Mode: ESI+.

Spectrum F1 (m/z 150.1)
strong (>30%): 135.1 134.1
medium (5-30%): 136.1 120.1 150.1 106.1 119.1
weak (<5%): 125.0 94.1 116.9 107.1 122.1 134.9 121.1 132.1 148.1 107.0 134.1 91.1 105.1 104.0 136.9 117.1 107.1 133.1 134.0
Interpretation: Composition C10H16N+; not identified further. A better scan would help confirm this. Estimated probability 0.97. It comes off at 5.5 min.

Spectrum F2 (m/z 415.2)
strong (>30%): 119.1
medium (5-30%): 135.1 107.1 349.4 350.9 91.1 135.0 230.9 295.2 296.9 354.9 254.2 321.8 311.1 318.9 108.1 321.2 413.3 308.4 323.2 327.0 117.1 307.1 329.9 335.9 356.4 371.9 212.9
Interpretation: Best ion formula, uncertain: C24H31O6+. A better scan would help confirm this. It comes off at 5.5 min.

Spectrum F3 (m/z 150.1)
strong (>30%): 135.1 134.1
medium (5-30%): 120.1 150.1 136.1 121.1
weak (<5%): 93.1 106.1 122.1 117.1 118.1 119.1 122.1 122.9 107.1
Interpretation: Composition C10H16N+; not identified further. A better scan would help confirm this. Estimated probability 0.91. It comes off at 5.5 min.

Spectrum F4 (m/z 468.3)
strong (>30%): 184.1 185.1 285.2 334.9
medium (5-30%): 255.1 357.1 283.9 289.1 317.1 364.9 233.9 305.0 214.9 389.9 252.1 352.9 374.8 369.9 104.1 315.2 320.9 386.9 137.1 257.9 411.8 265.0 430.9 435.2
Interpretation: Best ion formula, uncertain: C22H47NO7P+. A better scan would help confirm this. It comes off at 5.7 min.

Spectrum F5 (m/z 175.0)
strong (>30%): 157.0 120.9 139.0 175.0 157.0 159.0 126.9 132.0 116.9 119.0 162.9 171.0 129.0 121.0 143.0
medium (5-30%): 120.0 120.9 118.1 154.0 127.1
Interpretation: Reads as inorganic or metal-containing ion. Estimated probability 0.65. It comes off at 5.8 min.

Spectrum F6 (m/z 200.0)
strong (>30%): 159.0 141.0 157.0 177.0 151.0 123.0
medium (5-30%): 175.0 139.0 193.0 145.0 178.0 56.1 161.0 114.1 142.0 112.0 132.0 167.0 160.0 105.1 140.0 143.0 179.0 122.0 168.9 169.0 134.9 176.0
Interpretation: Reads as inorganic or metal-containing ion. Estimated probability 0.80. It comes off at 5.8 min.

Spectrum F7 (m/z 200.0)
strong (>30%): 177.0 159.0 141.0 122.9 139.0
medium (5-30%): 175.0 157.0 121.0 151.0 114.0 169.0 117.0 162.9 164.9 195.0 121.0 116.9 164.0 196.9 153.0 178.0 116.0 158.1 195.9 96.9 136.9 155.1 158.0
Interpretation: Reads as inorganic or metal-containing ion. Estimated probability 0.80. It comes off at 5.8 min.

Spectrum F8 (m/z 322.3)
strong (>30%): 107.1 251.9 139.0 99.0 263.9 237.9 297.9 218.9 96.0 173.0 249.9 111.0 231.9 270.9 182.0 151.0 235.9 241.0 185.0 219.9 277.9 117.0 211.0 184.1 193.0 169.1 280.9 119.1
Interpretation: Best ion formula, uncertain: C20H36NO2+. It comes off at 5.8 min.

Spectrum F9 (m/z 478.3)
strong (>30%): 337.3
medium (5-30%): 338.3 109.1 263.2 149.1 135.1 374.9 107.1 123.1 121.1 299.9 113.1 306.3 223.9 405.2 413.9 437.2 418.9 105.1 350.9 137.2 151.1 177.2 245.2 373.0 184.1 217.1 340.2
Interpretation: Best ion formula, uncertain: C23H45NO7P+. A better scan would help confirm this. Estimated probability 0.72. It comes off at 5.9 min.

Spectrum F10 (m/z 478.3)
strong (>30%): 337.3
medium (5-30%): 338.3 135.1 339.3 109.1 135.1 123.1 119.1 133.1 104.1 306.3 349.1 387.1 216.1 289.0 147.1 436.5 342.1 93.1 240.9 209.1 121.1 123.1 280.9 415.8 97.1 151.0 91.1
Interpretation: Best ion formula, uncertain: C23H45NO7P+. A better scan would help confirm this. It comes off at 5.9 min.

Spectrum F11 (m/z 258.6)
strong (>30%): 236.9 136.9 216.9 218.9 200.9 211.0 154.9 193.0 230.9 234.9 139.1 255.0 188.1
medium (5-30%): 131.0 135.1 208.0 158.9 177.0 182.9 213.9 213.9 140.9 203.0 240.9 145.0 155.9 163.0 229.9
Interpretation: Reads as inorganic or metal-containing ion. Estimated probability 0.65. It comes off at 5.9 min.

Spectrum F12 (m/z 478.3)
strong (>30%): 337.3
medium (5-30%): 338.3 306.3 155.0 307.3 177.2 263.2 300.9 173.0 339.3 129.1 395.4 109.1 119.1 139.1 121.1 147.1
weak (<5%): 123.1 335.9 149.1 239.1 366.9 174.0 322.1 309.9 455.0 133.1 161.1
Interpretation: A weak lead: LPE 18:2, C23H44NO7P, [M+H]+. A better scan would help confirm this. Estimated probability 0.68. It comes off at 6.0 min.

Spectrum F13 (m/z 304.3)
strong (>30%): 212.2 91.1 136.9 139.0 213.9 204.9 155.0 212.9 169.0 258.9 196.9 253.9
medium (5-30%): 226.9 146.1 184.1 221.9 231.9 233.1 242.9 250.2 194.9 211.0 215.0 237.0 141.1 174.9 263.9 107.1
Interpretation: Best ion formula, uncertain: C21H38N+. A better scan would help confirm this. It comes off at 6.1 min.

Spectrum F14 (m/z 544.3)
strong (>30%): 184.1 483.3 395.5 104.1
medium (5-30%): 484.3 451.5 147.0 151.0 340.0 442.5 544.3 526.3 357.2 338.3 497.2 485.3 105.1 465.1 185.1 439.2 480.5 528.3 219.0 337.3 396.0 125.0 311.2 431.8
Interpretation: A weak lead: LPC 20:4, C28H50NO7P, [M+H]+. It comes off at 6.1 min.

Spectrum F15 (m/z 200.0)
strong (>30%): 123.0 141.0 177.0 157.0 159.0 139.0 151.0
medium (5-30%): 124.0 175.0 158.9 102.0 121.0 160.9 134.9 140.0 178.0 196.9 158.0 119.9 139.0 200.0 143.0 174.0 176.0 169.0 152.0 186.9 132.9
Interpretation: Reads as inorganic or metal-containing ion. A better scan would help confirm this. Estimated probability 0.68. It comes off at 6.1 min.

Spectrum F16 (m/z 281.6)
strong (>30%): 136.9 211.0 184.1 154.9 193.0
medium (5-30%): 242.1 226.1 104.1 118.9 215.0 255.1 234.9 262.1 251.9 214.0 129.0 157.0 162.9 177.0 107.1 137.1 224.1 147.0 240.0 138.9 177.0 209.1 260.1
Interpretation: Reads as inorganic or metal-containing ion. A better scan would help confirm this. Estimated probability 0.78. It comes off at 6.2 min.

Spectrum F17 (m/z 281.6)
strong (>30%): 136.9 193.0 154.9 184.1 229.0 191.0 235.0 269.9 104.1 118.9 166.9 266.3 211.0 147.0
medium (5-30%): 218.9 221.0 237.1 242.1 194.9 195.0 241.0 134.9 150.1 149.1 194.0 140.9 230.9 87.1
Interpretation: Reads as inorganic or metal-containing ion. A better scan would help confirm this. Estimated probability 0.71. It comes off at 6.2 min.

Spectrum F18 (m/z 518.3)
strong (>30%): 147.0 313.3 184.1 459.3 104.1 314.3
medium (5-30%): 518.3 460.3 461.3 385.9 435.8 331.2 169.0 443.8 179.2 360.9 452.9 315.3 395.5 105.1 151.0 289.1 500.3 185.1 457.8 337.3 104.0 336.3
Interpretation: A weak lead: LPC 16:0, C24H50NO7P, [M+Na]+. A better scan would help confirm this. Estimated probability 0.54. It comes off at 6.2 min.

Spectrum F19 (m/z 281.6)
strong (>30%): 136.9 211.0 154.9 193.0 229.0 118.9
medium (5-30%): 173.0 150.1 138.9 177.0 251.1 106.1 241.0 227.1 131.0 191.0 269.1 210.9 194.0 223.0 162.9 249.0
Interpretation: Reads as inorganic or metal-containing ion. Estimated probability 0.80. It comes off at 6.3 min.

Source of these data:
Organism or sample type: Homo sapiens
Instrument: maXis
This injection: material: sputum; clinical group: cystic fibrosis; extract: ethyl acetate then methanol; method: Bruker maXis qTOF, positive mode, LC-MS/MS
Dataset: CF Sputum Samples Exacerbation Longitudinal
